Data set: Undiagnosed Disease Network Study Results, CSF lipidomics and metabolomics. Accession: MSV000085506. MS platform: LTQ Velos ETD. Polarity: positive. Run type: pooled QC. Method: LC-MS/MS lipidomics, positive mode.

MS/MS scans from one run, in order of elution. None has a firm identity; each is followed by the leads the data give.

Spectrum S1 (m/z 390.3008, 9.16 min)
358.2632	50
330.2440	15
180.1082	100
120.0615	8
Best ion formula, uncertain: C24H40NO3+. Some main peaks are unassigned, so the spectrum may be mixed.

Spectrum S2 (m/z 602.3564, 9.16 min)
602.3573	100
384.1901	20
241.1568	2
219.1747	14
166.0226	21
[M+Na]+ of C34H49N3O5, probably Cn1c(=O)n(Cc2cc(C(C)(C)C)c(O)c(C(C)(C)C)c2)c(=O)n(Cc2cc(C(C)(C)C)c(O)c(C(C)(C)C)c2)c1=O. Likely class: Benzene and substituted derivatives. Confidence 0.77.
Structure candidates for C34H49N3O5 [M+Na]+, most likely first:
Cn1c(=O)n(Cc2cc(C(C)(C)C)c(O)c(C(C)(C)C)c2)c(=O)n(Cc2cc(C(C)(C)C)c(O)c(C(C)(C)C)c2)c1=O (0.77)
other (0.23)
Peak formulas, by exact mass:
166.0226 C4H5N3NaO3+
219.1747 C15H23O+ (piece *Cc1cc(C(C)(C)C)c(O)c(C(C)(C)C)c1)
241.1568 C15H22NaO+
384.1901 C19H27N3NaO4+
602.3573 precursor

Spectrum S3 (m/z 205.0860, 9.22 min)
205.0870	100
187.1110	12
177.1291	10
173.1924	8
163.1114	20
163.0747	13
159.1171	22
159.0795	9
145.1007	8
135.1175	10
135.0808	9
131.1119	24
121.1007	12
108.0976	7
Best ion formula, uncertain: C12H13O3+. A better scan would help confirm this.

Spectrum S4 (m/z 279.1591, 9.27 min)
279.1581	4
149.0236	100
Likely formula C16H22O4 ([M+H]+, ion C16H23O4+). Likely class: Benzene and substituted derivatives. Confidence 0.80.
Structure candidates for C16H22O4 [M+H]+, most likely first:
Dibutyl phthalate, CCCCOC(=O)c1ccccc1C(=O)OCCCC (0.30)
Diisobutyl phthalate, CC(C)COC(=O)c1ccccc1C(=O)OCC(C)C (0.05)
Octyl hydrogen phthalate, CCCCCCCCOC(=O)c1ccccc1C(=O)O (0.05)
other (0.60)
Peak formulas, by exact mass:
149.0236 C8H5O3+
279.1581 precursor

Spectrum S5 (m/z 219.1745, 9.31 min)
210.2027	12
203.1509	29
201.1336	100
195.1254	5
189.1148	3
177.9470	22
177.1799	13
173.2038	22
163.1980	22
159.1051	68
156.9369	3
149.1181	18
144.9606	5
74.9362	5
Best ion formula, uncertain: C15H23O+. A better scan would help confirm this. Some main peaks are unassigned, so the spectrum may be mixed.

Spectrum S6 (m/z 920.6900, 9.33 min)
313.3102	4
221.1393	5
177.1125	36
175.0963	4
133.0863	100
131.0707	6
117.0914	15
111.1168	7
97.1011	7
Likely formula C46H94O16 ([M+NH4]+, ion C46H98NO16+). Confidence 0.81.
Structure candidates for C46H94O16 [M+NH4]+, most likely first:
CCCCCCCCCCCCCCCCOCCOCCOCCOCCOCCOCCOCCOCCOCCOCCOCCOCCOCCOCCOCCO (0.45)
other (0.55)
Peak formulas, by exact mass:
97.1011 C7H13+
111.1168 C8H15+
117.0914 C6H13O2+
131.0707 C6H11O3+
133.0863 C6H13O3+
175.0963 C8H15O4+
177.1125 C8H17O4+
221.1393 C10H21O5+
313.3102 C20H41O2+

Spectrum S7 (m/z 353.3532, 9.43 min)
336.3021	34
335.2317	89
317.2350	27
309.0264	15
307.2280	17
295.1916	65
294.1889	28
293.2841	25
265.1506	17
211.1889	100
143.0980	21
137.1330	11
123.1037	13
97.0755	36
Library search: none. No formula scored well. Small ions: 137.1330 C10H17+, 97.0755 C5H9N2+.

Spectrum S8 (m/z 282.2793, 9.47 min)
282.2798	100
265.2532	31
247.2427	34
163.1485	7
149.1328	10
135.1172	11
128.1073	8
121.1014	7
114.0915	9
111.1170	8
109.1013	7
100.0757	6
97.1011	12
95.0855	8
Tentatively the lipid FA 18:1 amide (C18H35NO, [M+H]+). Confidence 0.53.
Peak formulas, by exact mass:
95.0855 C7H11+
97.1011 C7H13+
100.0757 C5H10NO+
109.1013 C8H13+
111.1170 C8H15+
114.0915 C6H12NO+
121.1014 C9H13+
128.1073 C7H14NO+
135.1172 C10H15+
149.1328 C11H17+
247.2427 C18H31+ loss of H2O + NH3
265.2532 C18H33O+ loss of NH3
282.2798 precursor

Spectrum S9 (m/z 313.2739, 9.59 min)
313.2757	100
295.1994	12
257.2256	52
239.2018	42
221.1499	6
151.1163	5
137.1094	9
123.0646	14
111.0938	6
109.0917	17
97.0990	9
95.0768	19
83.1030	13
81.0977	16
Best ion formula, uncertain: C19H37O3+.

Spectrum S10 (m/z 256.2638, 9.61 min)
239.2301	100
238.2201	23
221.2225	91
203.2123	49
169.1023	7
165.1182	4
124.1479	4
Best ion formula, uncertain: C16H34NO+. A better scan would help confirm this.

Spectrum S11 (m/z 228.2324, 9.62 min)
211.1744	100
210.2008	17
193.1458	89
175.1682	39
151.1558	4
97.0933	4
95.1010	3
Composition C14H30NO+; not identified further. A better scan would help confirm this. Some main peaks are unassigned, so the spectrum may be mixed.

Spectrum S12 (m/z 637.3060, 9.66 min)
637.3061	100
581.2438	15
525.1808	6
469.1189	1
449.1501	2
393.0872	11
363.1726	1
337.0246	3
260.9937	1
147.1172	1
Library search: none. No formula scored well. Mass differences fit C4H8 to 581.2438. Small ions: 147.1172 C11H15+.

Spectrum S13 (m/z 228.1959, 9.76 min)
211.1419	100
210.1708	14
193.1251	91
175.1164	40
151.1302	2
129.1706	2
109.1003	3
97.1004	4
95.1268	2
Best ion formula, uncertain: C13H26NO2+. A better scan would help confirm this. Some main peaks are unassigned, so the spectrum may be mixed.

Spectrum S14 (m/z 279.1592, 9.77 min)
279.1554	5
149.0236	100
Likely formula C16H22O4 ([M+H]+, ion C16H23O4+). Likely class: Benzene and substituted derivatives. Confidence 0.79.
Structure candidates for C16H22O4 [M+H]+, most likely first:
Dibutyl phthalate, CCCCOC(=O)c1ccccc1C(=O)OCCCC (0.30)
Diisobutyl phthalate, CC(C)COC(=O)c1ccccc1C(=O)OCC(C)C (0.06)
Octyl hydrogen phthalate, CCCCCCCCOC(=O)c1ccccc1C(=O)O (0.06)
other (0.58)
Peak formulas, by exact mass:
149.0236 C8H5O3+

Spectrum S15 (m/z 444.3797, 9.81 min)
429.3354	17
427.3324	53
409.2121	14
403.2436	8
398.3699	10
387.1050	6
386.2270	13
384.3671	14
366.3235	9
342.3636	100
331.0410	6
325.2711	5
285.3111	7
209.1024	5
Best ion formula, uncertain: C24H50N3O4+. A better scan would help confirm this.

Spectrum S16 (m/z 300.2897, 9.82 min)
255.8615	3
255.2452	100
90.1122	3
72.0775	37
Composition C18H38NO2+; not identified further. Some main peaks are unassigned, so the spectrum may be mixed.

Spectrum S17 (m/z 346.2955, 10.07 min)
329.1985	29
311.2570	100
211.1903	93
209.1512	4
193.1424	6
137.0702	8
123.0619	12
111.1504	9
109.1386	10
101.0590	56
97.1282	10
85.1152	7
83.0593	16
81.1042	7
Best ion formula, uncertain: C19H40NO4+.

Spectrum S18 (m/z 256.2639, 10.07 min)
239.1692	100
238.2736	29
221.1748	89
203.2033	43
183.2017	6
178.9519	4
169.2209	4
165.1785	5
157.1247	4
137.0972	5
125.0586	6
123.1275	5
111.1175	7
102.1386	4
Best ion formula, uncertain: C16H34NO+. A better scan would help confirm this.

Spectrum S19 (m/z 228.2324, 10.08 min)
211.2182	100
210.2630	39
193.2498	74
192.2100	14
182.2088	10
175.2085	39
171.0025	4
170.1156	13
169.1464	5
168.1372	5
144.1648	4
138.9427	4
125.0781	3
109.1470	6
Best ion formula, uncertain: C14H30NO+. A better scan would help confirm this. Some main peaks are unassigned, so the spectrum may be mixed.

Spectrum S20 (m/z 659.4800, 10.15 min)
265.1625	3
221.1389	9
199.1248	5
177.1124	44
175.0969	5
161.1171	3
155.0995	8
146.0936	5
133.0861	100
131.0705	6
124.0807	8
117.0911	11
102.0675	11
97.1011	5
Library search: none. No formula scored well. Small ions: 133.0861 C6H13O3+, 131.0705 C6H11O3+, 117.0911 C6H13O2+, 97.1011 C7H13+. Commonly read as 133.0861 (polyethylene glycol unit), though other structures fit.

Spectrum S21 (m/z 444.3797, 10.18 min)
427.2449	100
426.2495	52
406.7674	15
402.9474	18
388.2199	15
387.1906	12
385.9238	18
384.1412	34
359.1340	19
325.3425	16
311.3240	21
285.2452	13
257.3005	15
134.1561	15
Likely siloxane background ion. A better scan would help confirm this. Confidence 0.93.

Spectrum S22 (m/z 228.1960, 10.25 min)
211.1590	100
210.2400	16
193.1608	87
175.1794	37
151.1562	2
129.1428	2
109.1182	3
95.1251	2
Best ion formula, uncertain: C13H26NO2+. Some main peaks are unassigned, so the spectrum may be mixed.

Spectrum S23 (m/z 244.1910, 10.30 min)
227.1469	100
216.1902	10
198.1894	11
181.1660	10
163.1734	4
Best ion formula, uncertain: C13H26NO3+. A better scan would help confirm this. Some main peaks are unassigned, so the spectrum may be mixed.

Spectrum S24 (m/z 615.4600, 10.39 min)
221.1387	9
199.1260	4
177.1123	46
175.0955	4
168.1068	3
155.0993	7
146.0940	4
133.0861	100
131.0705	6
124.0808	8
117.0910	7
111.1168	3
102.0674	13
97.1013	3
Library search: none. No formula scored well. Small ions: 133.0861 C6H13O3+, 131.0705 C6H11O3+, 117.0910 C6H13O2+. Commonly read as 133.0861 (polyethylene glycol unit), though other structures fit.

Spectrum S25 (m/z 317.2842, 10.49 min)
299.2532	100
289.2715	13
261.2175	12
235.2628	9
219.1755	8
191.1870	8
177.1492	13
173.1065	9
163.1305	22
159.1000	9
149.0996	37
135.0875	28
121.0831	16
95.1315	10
Best ion formula, uncertain: C22H37O+. A better scan would help confirm this. Some main peaks are unassigned, so the spectrum may be mixed.

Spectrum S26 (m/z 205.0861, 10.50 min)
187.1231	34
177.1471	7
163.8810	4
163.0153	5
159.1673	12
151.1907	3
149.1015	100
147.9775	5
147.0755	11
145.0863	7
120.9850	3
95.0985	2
Best ion formula, uncertain: C12H13O3+. A better scan would help confirm this. Some main peaks are unassigned, so the spectrum may be mixed.

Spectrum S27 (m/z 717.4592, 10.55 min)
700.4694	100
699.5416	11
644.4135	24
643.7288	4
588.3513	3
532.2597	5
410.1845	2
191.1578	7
Best ion formula, uncertain: C42H61N4O6+. A better scan would help confirm this. Some main peaks are unassigned, so the spectrum may be mixed.

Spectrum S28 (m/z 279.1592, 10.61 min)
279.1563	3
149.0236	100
Likely formula C16H22O4 ([M+H]+, ion C16H23O4+). Likely class: Benzene and substituted derivatives. Confidence 0.79.
Structure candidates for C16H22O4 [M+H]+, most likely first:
Octyl hydrogen phthalate, CCCCCCCCOC(=O)c1ccccc1C(=O)O (0.28)
Dibutyl phthalate, CCCCOC(=O)c1ccccc1C(=O)OCCCC (0.07)
Diisobutyl phthalate, CC(C)COC(=O)c1ccccc1C(=O)OCC(C)C (0.07)
other (0.58)
Peak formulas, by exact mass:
149.0236 C8H5O3+
279.1563 precursor

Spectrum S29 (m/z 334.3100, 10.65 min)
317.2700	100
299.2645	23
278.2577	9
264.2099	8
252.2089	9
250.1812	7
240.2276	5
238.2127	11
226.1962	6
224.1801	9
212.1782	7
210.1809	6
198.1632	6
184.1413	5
Best ion formula, uncertain: C22H40NO+.
